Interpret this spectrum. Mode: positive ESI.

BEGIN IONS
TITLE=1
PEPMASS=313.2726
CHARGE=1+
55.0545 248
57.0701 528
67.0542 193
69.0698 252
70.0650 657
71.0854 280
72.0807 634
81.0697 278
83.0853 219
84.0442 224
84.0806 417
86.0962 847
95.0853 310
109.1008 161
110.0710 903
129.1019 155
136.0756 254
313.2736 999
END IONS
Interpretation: Low-mass fragments fit 110.0710 C5H8N3+, 109.1008 C8H13+, 95.0853 C7H11+, 86.0962 C5H12N+, 84.0806 C5H10N+, 84.0442 C4H6NO+, 83.0853 C6H11+, 81.0697 C6H9+, 72.0807 C4H10N+, 71.0854 C5H11+, 70.0650 C4H8N+, 69.0698 C5H9+, 67.0542 C5H7+, 57.0701 C4H9+, 55.0545 C4H7+. Possible markers: 110.0710 (histidine immonium), 86.0962 (leucine or isoleucine immonium), 84.0806 (lysine or pipecolate immonium). Elutes at 1.3 min.

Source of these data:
Species: Mus musculus
Acquired on: Q Exactive
Study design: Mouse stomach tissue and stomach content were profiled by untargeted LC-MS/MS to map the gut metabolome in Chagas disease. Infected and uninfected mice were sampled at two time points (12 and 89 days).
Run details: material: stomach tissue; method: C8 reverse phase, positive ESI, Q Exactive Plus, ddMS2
Dataset: Mice GIMap Stomach Positive
